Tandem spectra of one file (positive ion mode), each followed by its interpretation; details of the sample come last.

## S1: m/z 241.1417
very strong (> 50 %) | 163.0741 [C10H11O2+] 135.0778 181.1204 [C11H17O2+]
strong (20–50 %) | 107.0816 109.1008 [C8H13+] 191.1021
medium (5–20 %) | 167.1071 [C10H15O2+] 209.1204 108.0872 182.1324 186.1180 194.1168 241.1419 [C13H21O4+ (precursor)] 239.1678 210.1222 91.0523 105.0575 168.1095 183.0213 193.1211 [C12H17O2+] 204.8681 93.0689 [C7H9+]
-> The ion is C13H21O4+. A better scan would help confirm this. RT = 5.7 min

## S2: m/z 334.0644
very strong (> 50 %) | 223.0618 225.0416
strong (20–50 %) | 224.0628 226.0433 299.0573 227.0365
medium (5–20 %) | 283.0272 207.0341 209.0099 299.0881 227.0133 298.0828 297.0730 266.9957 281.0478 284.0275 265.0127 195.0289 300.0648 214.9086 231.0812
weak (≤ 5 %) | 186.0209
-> Reads as siloxane background ion. RT = 6.6 min

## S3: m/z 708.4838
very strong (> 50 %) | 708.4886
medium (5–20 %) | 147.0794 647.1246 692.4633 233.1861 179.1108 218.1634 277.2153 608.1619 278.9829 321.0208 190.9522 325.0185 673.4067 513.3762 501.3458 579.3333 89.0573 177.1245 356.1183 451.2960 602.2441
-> Ion formula probably C36H70NO12+. This spectrum alone may not be enough to confirm it. RT = 7.2 min

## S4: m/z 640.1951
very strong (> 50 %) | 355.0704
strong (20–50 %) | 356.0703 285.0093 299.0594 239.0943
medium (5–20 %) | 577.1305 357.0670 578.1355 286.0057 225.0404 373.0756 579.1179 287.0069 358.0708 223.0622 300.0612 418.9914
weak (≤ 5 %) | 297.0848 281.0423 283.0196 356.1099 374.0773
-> Reads as siloxane background ion. RT = 12.6 min

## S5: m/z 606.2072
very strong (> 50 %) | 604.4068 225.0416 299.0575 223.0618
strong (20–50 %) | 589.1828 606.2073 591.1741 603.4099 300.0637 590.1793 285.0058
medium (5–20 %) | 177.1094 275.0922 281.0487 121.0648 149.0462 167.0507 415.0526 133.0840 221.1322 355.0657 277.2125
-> Precursor loses NH3 to 589.1828. No confident formula. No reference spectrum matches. RT = 12.8 min

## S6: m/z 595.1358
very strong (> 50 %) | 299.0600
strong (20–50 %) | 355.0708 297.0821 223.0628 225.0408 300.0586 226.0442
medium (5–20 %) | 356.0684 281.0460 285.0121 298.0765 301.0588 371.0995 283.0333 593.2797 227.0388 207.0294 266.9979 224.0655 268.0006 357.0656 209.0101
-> Reads as siloxane background ion. RT = 12.4 min

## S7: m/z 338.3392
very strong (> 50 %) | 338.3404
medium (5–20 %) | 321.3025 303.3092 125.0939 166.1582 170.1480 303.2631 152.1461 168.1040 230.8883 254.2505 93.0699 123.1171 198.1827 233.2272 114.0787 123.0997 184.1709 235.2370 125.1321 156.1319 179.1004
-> The ion is C22H44NO+. A better scan would help confirm this. RT = 11.4 min

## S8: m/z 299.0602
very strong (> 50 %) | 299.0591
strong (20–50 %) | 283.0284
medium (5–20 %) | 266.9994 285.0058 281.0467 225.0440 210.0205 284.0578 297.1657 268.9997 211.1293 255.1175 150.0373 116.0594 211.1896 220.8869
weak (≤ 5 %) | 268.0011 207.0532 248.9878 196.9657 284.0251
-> Formula candidates: C14H11N4O2S+, score 0.09. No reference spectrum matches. RT = 7.9 min

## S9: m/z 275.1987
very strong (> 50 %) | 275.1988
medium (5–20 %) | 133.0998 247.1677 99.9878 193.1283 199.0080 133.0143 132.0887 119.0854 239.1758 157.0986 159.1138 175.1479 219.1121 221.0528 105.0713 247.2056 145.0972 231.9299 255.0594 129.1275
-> The ion is C18H27O2+. A better scan would help confirm this. RT = 6.0 min

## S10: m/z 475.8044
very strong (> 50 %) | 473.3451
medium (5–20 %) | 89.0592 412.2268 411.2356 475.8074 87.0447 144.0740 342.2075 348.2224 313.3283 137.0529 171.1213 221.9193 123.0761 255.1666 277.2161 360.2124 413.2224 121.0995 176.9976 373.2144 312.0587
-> By mass alone: 89.0592 C4H9O2+, 87.0447 C4H7O2+. Possible markers: 89.0592 (polyethylene glycol unit). No confident formula. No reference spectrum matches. RT = 8.5 min

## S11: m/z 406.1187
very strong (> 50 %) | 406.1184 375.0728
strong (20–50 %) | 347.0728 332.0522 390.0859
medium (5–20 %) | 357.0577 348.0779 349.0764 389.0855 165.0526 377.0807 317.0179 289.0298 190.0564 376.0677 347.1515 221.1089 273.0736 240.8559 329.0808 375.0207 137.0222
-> Ion formula probably C20H21O9+. The selected precursor is its M+1 isotope peak. RT = 6.0 min

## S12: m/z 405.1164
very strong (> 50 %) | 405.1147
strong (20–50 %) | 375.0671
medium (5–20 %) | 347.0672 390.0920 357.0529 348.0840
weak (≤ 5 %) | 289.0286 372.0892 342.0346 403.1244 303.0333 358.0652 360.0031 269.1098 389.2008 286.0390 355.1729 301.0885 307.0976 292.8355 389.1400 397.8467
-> Ion formula probably C20H21O9+. RT = 6.0 min

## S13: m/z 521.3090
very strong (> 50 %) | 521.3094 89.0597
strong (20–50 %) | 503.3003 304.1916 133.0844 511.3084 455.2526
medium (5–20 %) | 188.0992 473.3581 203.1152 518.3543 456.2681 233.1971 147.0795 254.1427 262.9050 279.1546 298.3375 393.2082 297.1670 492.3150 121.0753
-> Precursor loses H2O to 503.3003. By mass alone: 89.0597 C4H9O2+. Possible markers: 89.0597 (polyethylene glycol unit). No confident formula. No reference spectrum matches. RT = 12.6 min

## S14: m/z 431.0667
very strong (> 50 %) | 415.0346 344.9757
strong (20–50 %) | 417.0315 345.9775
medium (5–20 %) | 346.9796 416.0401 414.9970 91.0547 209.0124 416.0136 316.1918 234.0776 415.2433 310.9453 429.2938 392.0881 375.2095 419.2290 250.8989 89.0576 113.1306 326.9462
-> By mass alone: 113.1306 C8H17+, 91.0547 C7H7+. No confident formula. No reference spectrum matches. RT = 8.8 min

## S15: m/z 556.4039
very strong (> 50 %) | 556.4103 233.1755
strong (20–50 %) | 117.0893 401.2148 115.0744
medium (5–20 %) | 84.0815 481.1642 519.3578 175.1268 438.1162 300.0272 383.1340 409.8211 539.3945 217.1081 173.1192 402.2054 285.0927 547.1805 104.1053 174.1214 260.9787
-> By mass alone: 174.1214 C7H16N3O2+, 104.1053 C5H14NO+, 84.0815 C5H10N+. Possible markers: 104.1053 (choline), 84.0815 (lysine or pipecolate immonium). No confident formula. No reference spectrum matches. RT = 5.6 min

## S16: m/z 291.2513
very strong (> 50 %) | 113.0939 127.1091
strong (20–50 %) | 109.0994 [C8H13+] 95.0844 [C7H11+] 75.0427 [C3H7O2+]
medium (5–20 %) | 145.1202 [C8H17O2+] 161.1169 [C8H17O3+] 217.1800 [C12H25O3+] 85.0631 [C5H9O+] 110.1000 162.1235 114.0984
weak (≤ 5 %) | 125.0935 199.0584 83.0815
-> The ion is C16H35O4+. RT = 7.8 min

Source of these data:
Sample origin: Citrus sinensis
Instrument: maXis 4G
Material: leaf
Extract: ethanol (100%)
Study: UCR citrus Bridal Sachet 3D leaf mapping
Tags: citrus, orange, HLB, greening, leaf
